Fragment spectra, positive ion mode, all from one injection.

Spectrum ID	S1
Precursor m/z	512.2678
208.0640 → 100 (C7H14NO4S+),
333.2190 → 96 (C24H29O+),
126.0210 → 81 (C2H8NO3S+),
351.2357 → 29,
334.2205 → 26,
458.2224 → 24,
225.1224 → 21,
163.1104 → 16 (C11H15O+),
209.1327 → 15 (C16H17+),
239.1411 → 13 (C17H19O+),
251.1377 → 12,
209.0628 → 12 (C11H13O2S+),
157.0993 → 11,
197.1303 → 11 (C15H17+),
369.2324 → 11 (C20H35NO3S+•),
187.1127 → 11,
350.1458 → 10,
213.1266 → 10 (C15H17O+),
353.2332 → 10 (C17H37O5S+),
335.2347 → 10 (C24H31O+),
147.1150 → 10,
352.2347 → 9,
288.1264 → 9 (C13H22NO4S+),
459.2381 → 9 (C23H39O7S+),
195.1201 → 9 (C12H19S+),
351.2066 → 9,
108.0111 → 9 (C2H6NO2S+),
159.1148 → 8,
305.2363 → 8,
249.1577 → 8,
189.1293 → 8 (C10H21OS+),
277.1439 → 8,
279.1558 → 8,
364.1490 → 8,
291.1739 → 8,
213.1638 → 7 (C16H21+)
//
Ion C26H42NO7S+, likely [M+H]+ of C26H41NO7S; structure open. It comes off at 3.7 min.

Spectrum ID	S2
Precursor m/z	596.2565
462.2628 → 100,
536.2365 → 90,
126.0209 → 72 (C2H8NO3S+),
337.2476 → 66,
208.0618 → 65 (C7H14NO4S+),
572.2585 → 59,
227.1420 → 44 (C16H19O+),
554.2435 → 40 (C24H44NO9S2+),
463.2768 → 36,
537.2421 → 33,
518.2211 → 32 (C24H40NO7S2+),
199.1469 → 30 (C15H19+),
213.1598 → 26,
319.2371 → 25,
227.1819 → 21 (C14H27S+),
573.2673 → 20,
338.2498 → 17,
480.2839 → 16,
203.1834 → 14,
355.2596 → 13 (C24H35O2+),
274.1118 → 13 (C8H20NO9+),
209.1204 → 13 (C9H21O3S+),
229.1628 → 12,
464.2722 → 12,
481.2908 → 12,
185.1306 → 12 (C14H17+),
159.1193 → 12 (C9H19S+),
554.1611 → 12,
538.2152 → 11,
243.1698 → 11,
255.2075 → 11,
211.1464 → 11 (C16H19+),
165.0915 → 11,
107.0858 → 11 (C8H11+),
223.1568 → 11 (C13H21NO2+•),
460.2568 → 11 (C19H42NO9S+)
//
Tentative composition C26H46NO10S2+. Likely class: Steroids and steroid derivatives. It comes off at 3.7 min.
Candidates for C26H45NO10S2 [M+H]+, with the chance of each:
  21% 3-Sulfocholyltaurine, CC(CCC(=O)NCCS(=O)(=O)O)C1CCC2C3C(O)CC4CC(OS(=O)(=O)O)CCC4(C)C3CC(O)C12C
  4% CC(CCC(=O)NCCS(=O)(=O)O)C1CCC2C3C(OS(=O)(=O)O)CC4CC(O)CCC4(C)C3CC(O)C12C
  75% none of these

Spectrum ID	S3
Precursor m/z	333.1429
241.0957 → 100 (C14H13N2O2+),
213.1008 → 27 (C13H13N2O+),
227.1068 → 22 (C15H15O2+),
283.0987 → 21,
255.0969 → 21 (C11H15N2O5+),
255.1110 → 21 (C15H15N2O2+),
226.0711 → 18 (C10H12NO5+),
240.0871 → 15 (C14H12N2O2+•),
198.0837 → 13,
242.1000 → 12,
210.0888 → 10 (C11H14O4+•),
271.1046 → 10,
237.0964 → 8,
241.0554 → 8,
229.0861 → 7 (C14H13O3+),
252.1029 → 7,
147.0643 → 7 (C6H11O4+),
253.1019 → 6,
200.1030 → 6,
209.1046 → 6,
227.0812 → 5 (C13H11N2O2+),
164.0938 → 5,
185.1086 → 5,
187.0801 → 5,
225.0669 → 5,
182.0860 → 5,
163.0895 → 5,
184.0603 → 5 (C8H10NO4+),
192.0891 → 5,
224.0897 → 5 (C11H14NO4+),
284.1138 → 4,
256.1132 → 4,
211.0884 → 4,
273.1186 → 4
//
Tentative composition C17H21N2O5+. Another ion of the same compound would help confirm this. It comes off at 3.7 min.

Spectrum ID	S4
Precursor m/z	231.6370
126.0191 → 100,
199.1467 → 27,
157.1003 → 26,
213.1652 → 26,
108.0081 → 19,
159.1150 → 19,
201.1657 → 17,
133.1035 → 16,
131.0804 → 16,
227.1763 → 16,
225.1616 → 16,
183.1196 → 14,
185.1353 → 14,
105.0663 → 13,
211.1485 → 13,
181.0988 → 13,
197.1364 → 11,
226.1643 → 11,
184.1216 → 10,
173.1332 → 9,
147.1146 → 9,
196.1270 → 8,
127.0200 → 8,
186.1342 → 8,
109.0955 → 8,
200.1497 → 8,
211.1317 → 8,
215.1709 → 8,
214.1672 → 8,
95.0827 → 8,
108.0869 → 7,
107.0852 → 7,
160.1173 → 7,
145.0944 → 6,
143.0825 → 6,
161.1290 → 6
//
Formula: undetermined. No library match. It comes off at 4.0 min.

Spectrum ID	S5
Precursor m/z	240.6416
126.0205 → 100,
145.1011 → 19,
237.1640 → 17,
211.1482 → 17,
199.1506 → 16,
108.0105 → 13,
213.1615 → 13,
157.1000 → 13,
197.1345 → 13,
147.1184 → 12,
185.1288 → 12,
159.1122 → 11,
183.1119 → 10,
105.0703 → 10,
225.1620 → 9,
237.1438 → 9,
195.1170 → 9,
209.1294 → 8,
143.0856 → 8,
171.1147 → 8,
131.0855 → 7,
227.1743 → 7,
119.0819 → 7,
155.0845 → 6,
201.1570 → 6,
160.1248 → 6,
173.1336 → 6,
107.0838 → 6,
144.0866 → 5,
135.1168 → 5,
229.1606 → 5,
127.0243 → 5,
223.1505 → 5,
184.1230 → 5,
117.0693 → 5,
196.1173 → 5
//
Formula: undetermined. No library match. It comes off at 4.0 min.

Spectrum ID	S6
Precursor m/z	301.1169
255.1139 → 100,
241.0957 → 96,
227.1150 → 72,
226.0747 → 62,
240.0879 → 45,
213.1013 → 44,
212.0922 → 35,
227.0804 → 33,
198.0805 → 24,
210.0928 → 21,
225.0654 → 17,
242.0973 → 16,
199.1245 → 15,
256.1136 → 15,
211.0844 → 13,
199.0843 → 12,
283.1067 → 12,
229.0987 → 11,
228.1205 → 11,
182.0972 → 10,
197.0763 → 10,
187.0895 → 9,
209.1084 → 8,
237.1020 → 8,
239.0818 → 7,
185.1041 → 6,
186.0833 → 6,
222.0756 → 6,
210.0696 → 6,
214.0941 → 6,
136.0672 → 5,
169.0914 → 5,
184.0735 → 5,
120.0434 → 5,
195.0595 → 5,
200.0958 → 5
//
Ion C16H17N2O4+, likely [M+H]+ of C16H16N2O4; structure open. It comes off at 4.2 min.

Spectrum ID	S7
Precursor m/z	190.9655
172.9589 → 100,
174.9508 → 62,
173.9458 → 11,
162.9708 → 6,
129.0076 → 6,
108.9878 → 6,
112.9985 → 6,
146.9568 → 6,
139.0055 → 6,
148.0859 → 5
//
Ion formula C7H5Cl2O2+; adduct and structure open. A better scan would help confirm this. It comes off at 4.2 min.

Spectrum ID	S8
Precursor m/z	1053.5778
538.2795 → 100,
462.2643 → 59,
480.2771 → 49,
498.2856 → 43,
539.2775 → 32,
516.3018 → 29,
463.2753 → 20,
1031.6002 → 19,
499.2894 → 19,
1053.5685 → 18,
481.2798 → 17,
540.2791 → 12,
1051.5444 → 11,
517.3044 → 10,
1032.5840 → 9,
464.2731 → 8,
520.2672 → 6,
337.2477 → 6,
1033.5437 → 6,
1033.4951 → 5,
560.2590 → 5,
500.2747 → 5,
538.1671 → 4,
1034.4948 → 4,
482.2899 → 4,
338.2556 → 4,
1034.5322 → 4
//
Ion formula C52H90N2NaO14S2+; adduct and structure open. Likely class: Steroids and steroid derivatives. It comes off at 4.2 min.
Candidates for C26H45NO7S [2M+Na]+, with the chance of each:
  30% Taurocholic acid, CC(CCC(=O)NCCS(=O)(=O)O)C1CCC2C3C(O)CC4CC(O)CCC4(C)C3CC(O)C12C
  5% taurohyocholic acid, CC(CCC(=O)NCCS(=O)(=O)O)C1CCC2C3C(O)C(O)C4CC(O)CCC4(C)C3CCC12C
  65% none of these

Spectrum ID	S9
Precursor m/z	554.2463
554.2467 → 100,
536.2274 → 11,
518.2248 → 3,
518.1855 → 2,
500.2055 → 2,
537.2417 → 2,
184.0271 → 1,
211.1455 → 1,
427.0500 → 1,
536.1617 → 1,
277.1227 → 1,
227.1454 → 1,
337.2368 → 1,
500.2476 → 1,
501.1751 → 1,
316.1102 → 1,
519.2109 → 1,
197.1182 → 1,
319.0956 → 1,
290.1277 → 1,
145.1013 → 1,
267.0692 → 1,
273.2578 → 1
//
Tentative composition C29H36N3O8+. A better scan would help confirm this. It comes off at 4.2 min.

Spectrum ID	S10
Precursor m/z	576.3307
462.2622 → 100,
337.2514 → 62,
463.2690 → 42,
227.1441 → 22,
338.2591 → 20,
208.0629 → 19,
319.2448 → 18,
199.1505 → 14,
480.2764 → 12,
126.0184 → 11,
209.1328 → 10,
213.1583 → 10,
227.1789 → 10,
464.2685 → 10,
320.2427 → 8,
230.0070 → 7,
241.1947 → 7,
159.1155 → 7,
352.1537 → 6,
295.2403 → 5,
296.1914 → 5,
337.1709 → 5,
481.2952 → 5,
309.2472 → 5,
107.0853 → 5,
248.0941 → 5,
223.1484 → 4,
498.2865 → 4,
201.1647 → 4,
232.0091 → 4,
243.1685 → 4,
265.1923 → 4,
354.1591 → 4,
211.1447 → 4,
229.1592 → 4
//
Small ions: 159.1155 C12H15+, 126.0184 C5H4NO3+. Formula: undetermined. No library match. It comes off at 4.2 min.

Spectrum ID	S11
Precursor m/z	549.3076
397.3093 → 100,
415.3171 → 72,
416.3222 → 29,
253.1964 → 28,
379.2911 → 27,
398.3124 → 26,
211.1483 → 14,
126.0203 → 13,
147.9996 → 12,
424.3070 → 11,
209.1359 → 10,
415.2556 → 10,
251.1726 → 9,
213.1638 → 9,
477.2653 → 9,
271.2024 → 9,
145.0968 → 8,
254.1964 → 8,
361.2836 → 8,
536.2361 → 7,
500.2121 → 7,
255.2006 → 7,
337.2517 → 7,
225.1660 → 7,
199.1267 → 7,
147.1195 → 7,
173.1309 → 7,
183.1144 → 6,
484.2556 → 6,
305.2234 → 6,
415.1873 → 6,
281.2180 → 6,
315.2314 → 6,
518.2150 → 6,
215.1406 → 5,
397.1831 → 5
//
Ion C27H49O9S+, likely [M+H]+ of C27H48O9S; structure open. It comes off at 4.3 min.

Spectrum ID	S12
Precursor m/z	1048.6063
462.2688 → 100,
498.2843 → 89,
480.2775 → 89,
538.2826 → 81,
516.3000 → 70,
499.2902 → 35,
1031.6027 → 33 (C52H93N3O13S2+•),
984.6553 → 25 (C52H94N3O12S+),
517.3003 → 24,
481.2829 → 22,
463.2704 → 20,
532.2992 → 19,
1032.5901 → 16 (C52H92N2O14S2+•),
462.2112 → 12,
986.6562 → 10,
516.2268 → 10,
1033.5586 → 10,
478.2602 → 10,
520.2676 → 10,
985.6546 → 9,
518.3019 → 9,
538.1691 → 8,
514.2842 → 8,
469.3510 → 8,
500.3006 → 8,
539.2682 → 8,
533.3162 → 7,
539.2950 → 7,
985.5953 → 7,
1034.5917 → 7 (C51H92N3O14S2+),
496.2738 → 7,
496.2340 → 7,
533.2248 → 6,
433.3347 → 6,
464.2631 → 6,
480.1808 → 6
//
Tentative composition C52H94N3O14S2+. Another ion of the same compound would help confirm this. It comes off at 4.4 min.

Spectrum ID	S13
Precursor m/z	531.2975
462.2662 → 100,
397.3077 → 99,
415.3183 → 73,
337.2508 → 50 (C24H33O+),
211.1464 → 48 (C16H19+),
208.0630 → 42,
319.2398 → 39 (C24H31+),
253.1949 → 38 (C19H25+),
460.2522 → 33,
398.3103 → 32,
199.1495 → 27 (C12H23S+),
126.0214 → 25,
209.1339 → 24 (C13H21S+),
227.1464 → 24 (C13H23OS+),
335.2373 → 24,
478.2636 → 24,
463.2658 → 22 (C26H39O7+),
145.1002 → 20 (C11H13+),
213.1634 → 19 (C16H21+),
379.2999 → 19 (C24H43OS+),
225.1634 → 18 (C17H21+),
279.2083 → 17 (C21H27+),
416.3275 → 17,
227.1798 → 16 (C17H23+),
185.1304 → 15 (C14H17+),
271.2084 → 14 (C16H31OS+),
480.2699 → 13,
223.1481 → 13 (C17H19+),
147.1152 → 13 (C11H15+),
433.3206 → 13,
251.1784 → 12 (C19H23+),
183.1154 → 12 (C14H15+),
297.2230 → 12 (C18H33OS+),
171.1185 → 12 (C10H19S+),
229.1589 → 11 (C16H21O+),
255.1748 → 11
//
Ion formula C27H47O8S+; adduct and structure open. Likely class: Steroids and steroid derivatives. It comes off at 4.4 min.
Candidates, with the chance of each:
  7% 5beta-scymnol sulfate, CC(CCC(O)C(CO)COS(=O)(=O)O)C1CCC2C3C(O)CC4CC(O)CCC4(C)C3CC(O)C12C as [M+H-H2O]+
  3% CC(CCCC(CO)COS(=O)(=O)O)C1CCC2C3C(O)CC4CC(=O)CCC4(C)C3CC(O)C12C as [M+H]+ (in silico)
  90% none of these

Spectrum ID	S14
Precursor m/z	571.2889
491.3329 → 100 (C27H48NaO6+),
492.3343 → 28,
473.3250 → 16,
253.1958 → 8,
516.1961 → 6,
500.2773 → 6,
520.3041 → 5,
493.3434 → 5,
502.2762 → 4,
251.1693 → 4,
255.2158 → 4
//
Tentative composition C27H48NaO9S+. A better scan would help confirm this. It comes off at 4.4 min.
Candidates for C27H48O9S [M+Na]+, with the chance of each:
  15% 5beta-scymnol sulfate, CC(CCC(O)C(CO)COS(=O)(=O)O)C1CCC2C3C(O)CC4CC(O)CCC4(C)C3CC(O)C12C
  3% CC(CO)CCCC(C)C1C(O)C(OS(=O)(=O)O)C2C3CC(O)C4(O)CC(O)CCC4(C)C3CCC12C
  82% none of these

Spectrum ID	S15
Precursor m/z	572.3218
491.3341 → 100 (C29H47O6+),
492.3358 → 34,
473.3238 → 15 (C29H45O5+),
500.2874 → 15,
375.2652 → 13 (C27H35O+),
253.1972 → 12 (C16H29S+),
251.1831 → 11,
518.2932 → 11 (C29H44NO5S+),
501.2856 → 10 (C26H45O7S+),
520.3056 → 9,
516.1846 → 9,
493.3427 → 9,
211.1474 → 7 (C16H19+),
347.2789 → 7 (C19H39O5+),
319.2406 → 7,
248.0870 → 6,
279.2118 → 6 (C18H31S+),
265.1925 → 6 (C20H25+),
502.2754 → 6,
145.0982 → 5,
159.1084 → 5,
183.1223 → 5,
321.2545 → 5,
197.1312 → 4 (C15H17+),
225.1644 → 4,
161.1351 → 4 (C9H21S+),
254.2003 → 4,
376.2603 → 4 (C26H34NO+)
//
Tentative composition C29H50NO8S+. A better scan would help confirm this. It comes off at 4.5 min.

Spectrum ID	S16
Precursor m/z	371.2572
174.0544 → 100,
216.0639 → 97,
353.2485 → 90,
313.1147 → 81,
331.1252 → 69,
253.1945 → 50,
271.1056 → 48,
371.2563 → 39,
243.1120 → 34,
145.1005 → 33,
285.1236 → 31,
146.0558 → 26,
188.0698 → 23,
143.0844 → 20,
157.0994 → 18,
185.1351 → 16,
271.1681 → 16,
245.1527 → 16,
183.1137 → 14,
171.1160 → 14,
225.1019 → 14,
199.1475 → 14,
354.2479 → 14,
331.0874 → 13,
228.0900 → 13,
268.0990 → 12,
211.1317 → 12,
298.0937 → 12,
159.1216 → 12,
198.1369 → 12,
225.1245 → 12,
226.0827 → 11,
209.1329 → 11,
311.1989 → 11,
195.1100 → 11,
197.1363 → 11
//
Tentative composition C24H35O3+. Some main peaks are unassigned, so the spectrum may be mixed. It comes off at 4.5 min.

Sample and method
Source given for the study: animalia
Instrument: maXis
Preparation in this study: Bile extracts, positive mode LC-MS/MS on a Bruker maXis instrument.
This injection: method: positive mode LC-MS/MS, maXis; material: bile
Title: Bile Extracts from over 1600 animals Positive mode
